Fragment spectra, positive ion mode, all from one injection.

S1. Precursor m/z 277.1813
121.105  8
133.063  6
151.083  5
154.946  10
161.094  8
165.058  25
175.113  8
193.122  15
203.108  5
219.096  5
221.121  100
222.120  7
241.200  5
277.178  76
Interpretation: Best ion formula, uncertain: C17H25O3+. This scan alone may not settle the call. Much of the strong signal is not assigned to this ion. It comes off at 5.7 min.

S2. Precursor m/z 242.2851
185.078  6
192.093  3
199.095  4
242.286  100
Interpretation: Best ion formula, uncertain: C16H36N+. It comes off at 6.1 min.

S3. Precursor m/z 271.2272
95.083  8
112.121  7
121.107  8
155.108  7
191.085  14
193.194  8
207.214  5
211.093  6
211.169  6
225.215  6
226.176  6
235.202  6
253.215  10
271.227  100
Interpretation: Best ion formula, uncertain: C16H31O3+. This scan alone may not settle the call. It comes off at 5.8 min.

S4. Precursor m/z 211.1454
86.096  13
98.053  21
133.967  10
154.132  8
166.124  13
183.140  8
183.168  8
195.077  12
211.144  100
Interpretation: Best ion formula, uncertain: C11H19N2O2+. This scan alone may not settle the call. It comes off at 6.3 min.

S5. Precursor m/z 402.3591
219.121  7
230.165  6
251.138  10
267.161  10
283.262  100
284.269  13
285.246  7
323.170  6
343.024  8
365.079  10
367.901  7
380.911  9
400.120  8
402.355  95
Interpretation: [M]+ of C23H48NO4; a weak lead is 2-hexadecanoyloxyethyl-bis(2-hydroxyethyl)-methylazanium, CCCCCCCCCCCCCCCC(=O)OCC[N+](C)(CCO)CCO or something close to it. This scan alone may not settle the call. Estimated probability 0.64. It comes off at 6.2 min.
Ranked candidates: 2-hexadecanoyloxyethyl-bis(2-hydroxyethyl)-methylazanium, CCCCCCCCCCCCCCCC(=O)OCC[N+](C)(CCO)CCO as [M]+, p=64%; 2-[2-[2-(methylamino)ethoxy]ethoxy]ethyl hexadecanoate, CCCCCCCCCCCCCCCC(=O)OCCOCCOCCNC as [M+H]+, p=3%; something else, p=33%
Fragment ions: m/z 283.262 C18H35O2+; m/z 402.355 precursor

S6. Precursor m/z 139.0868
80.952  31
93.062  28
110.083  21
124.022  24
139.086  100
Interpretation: Best ion formula, uncertain: C7H11N2O+. It comes off at 6.5 min.

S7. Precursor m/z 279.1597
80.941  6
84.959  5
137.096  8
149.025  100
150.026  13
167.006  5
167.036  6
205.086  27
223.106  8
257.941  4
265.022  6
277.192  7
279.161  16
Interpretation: [M+H]+ of C16H22O4; a weak lead is Dibutyl phthalate, CCCCOC(=O)c1ccccc1C(=O)OCCCC or something close to it. This scan alone may not settle the call. Estimated probability 0.56. It comes off at 6.3 min.
Ranked candidates for C16H22O4 [M+H]+: Dibutyl phthalate, CCCCOC(=O)c1ccccc1C(=O)OCCCC, p=31%; Diisobutyl phthalate, CC(C)COC(=O)c1ccccc1C(=O)OCC(C)C, p=3%; Butyl isobutyl phthalate, CCCCOC(=O)c1ccccc1C(=O)OCC(C)C, p=3%; something else, p=63%
Fragment ions: m/z 137.096 C9H13O+; m/z 149.025 C8H5O3+; m/z 205.086 C12H13O3+; m/z 279.161 precursor

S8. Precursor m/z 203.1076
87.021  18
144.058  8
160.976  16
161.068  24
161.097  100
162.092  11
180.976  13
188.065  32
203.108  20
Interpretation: Likely formula C13H14O2 ([M+H]+, ion C13H15O2+). This scan alone may not settle the call. Estimated probability 0.89. It comes off at 6.1 min.
Ranked candidates for C13H14O2 [M+H]+: octadecanoyl-[ACP], C=C(C)C1Cc2cc(C(C)=O)ccc2O1, p=44%; CC(=O)c1ccc2c(c1)C=CC(C)(C)O2, p=3%; 1-(2-ethenyl-2-methyl-3H-1-benzofuran-5-yl)ethanone, C=CC1(C)Cc2cc(C(C)=O)ccc2O1, p=3%; something else, p=50%
Fragment ions: m/z 161.097 C11H13O+; m/z 203.108 precursor

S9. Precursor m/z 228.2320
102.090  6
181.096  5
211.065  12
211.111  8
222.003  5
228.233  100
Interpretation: Best ion formula, uncertain: C14H30NO+. This scan alone may not settle the call. It comes off at 6.4 min.

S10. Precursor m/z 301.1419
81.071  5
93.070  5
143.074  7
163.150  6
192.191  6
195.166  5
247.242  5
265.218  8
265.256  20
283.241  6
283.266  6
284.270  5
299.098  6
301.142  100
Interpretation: Best ion formula, uncertain: C16H22NaO4+. This scan alone may not settle the call. It comes off at 6.4 min.

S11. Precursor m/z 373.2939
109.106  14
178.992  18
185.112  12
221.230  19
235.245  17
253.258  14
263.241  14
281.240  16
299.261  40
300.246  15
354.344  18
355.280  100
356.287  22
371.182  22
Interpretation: Best ion formula, uncertain: C21H41O5+. It comes off at 6.2 min.

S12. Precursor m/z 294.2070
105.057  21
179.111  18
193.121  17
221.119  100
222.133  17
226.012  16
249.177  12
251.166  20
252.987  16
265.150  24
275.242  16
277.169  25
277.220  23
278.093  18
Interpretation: The ion is C17H28NO3+. This scan alone may not settle the call. It comes off at 5.8 min.

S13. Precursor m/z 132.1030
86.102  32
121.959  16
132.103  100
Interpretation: The ion is C6H14NO2+. This scan alone may not settle the call. It comes off at 6.5 min.

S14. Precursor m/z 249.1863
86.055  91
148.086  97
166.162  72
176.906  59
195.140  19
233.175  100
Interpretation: The ion is C16H25O2+. This scan alone may not settle the call. It comes off at 6.0 min.

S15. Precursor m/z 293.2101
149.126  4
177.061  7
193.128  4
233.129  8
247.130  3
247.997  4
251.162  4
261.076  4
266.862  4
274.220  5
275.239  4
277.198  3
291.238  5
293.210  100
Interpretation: Best ion formula, uncertain: C16H30NaO3+. This ion alone may not settle the call. It comes off at 5.9 min.

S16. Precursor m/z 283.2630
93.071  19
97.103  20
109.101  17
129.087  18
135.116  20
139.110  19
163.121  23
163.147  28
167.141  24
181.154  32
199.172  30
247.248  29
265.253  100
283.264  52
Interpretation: The ion is C18H35O2+. It comes off at 6.4 min.

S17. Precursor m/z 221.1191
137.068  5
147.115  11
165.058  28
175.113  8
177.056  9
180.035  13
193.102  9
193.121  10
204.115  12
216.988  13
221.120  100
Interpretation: Losses from the precursor: CH2O2 to 175.113, C4H8 to 165.058. It comes off at 5.7 min.

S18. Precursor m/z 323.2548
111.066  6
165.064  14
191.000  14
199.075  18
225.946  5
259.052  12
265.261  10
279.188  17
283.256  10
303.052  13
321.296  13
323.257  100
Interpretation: Best ion formula, uncertain: C20H35O3+. This scan alone may not settle the call. Much of the strong signal is not assigned to this ion. It comes off at 6.4 min.

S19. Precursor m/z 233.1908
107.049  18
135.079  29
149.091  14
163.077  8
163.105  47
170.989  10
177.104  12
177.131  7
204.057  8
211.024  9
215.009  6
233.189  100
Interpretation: Best ion formula, uncertain: C16H25O+. This scan alone may not settle the call. It comes off at 6.2 min.

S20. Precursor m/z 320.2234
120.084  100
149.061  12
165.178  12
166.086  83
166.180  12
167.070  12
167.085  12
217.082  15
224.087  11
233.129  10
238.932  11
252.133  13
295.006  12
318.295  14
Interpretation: [M+H]+ of C19H29NO3; best candidate, uncertain: Phe-C10:0, CCCCCCCCCC(=O)NC(Cc1ccccc1)C(=O)O. Much of the strong signal is not assigned to this ion. It comes off at 5.8 min.

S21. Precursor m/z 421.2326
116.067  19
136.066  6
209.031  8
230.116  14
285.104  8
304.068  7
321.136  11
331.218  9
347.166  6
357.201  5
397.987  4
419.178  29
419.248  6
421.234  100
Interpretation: The ion is C18H39NaO7P+. This scan alone may not settle the call. It comes off at 6.2 min.

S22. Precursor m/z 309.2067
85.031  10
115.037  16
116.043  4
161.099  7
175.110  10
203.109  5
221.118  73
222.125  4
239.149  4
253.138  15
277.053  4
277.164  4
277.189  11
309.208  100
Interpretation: Best ion formula, uncertain: C18H29O4+. This scan alone may not settle the call. Estimated probability 0.77. It comes off at 5.9 min.
Fragment ions: m/z 115.037 C5H7O3+; m/z 175.110 C12H15O+; m/z 221.118 C13H17O3+; m/z 309.208 precursor

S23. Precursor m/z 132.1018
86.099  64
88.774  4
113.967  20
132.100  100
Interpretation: The ion is C6H14NO2+. This scan alone may not settle the call. It comes off at 6.0 min.

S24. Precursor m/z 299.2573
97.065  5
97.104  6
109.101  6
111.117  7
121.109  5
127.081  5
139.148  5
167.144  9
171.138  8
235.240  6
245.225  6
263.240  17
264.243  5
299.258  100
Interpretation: Best ion formula, uncertain: C18H35O3+. It comes off at 6.5 min.

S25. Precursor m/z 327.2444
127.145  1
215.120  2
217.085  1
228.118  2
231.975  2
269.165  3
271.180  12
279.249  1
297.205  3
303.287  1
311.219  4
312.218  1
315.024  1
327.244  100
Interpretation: Likely formula C21H30N2O ([M+H]+, ion C21H31N2O+). This scan alone may not settle the call. Estimated probability 0.80. It comes off at 6.2 min.
Fragment ions: m/z 215.120 C13H15N2O+; m/z 269.165 C17H21N2O+; m/z 271.180 C17H23N2O+; m/z 327.244 precursor

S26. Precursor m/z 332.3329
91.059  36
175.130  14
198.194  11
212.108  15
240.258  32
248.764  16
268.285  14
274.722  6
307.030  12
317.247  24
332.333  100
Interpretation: Best ion formula, uncertain: C23H42N+. This scan alone may not settle the call. Much of the strong signal is not assigned to this ion. It comes off at 6.5 min.

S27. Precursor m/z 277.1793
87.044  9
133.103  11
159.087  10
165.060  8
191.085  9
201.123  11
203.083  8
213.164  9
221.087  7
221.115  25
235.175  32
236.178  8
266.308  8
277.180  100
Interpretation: Best ion formula, uncertain: C17H25O3+. It comes off at 6.1 min.

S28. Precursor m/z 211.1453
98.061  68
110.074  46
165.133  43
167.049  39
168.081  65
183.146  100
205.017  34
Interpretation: Best ion formula, uncertain: C11H19N2O2+. This scan alone may not settle the call. It comes off at 5.7 min.

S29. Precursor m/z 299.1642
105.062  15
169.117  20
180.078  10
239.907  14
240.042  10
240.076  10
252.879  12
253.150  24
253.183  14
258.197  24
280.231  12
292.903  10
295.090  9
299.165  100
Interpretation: Best ion formula, uncertain: C17H24NaO3+. This ion alone may not settle the call. Much of the strong signal is not assigned to this ion. It comes off at 6.1 min.

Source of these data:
Sample origin: Staphylococcus warneri
Mass spectrometer: maXis
Study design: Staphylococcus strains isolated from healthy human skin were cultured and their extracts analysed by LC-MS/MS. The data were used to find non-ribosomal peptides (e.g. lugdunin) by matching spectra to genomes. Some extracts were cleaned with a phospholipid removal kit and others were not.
Sample: material: bacterial culture supernatant extract; setting: healthy human skin isolate; extract: methanol; medium: Tryptic Soy Broth
Data set: Staphylococcus healthy skin isolates
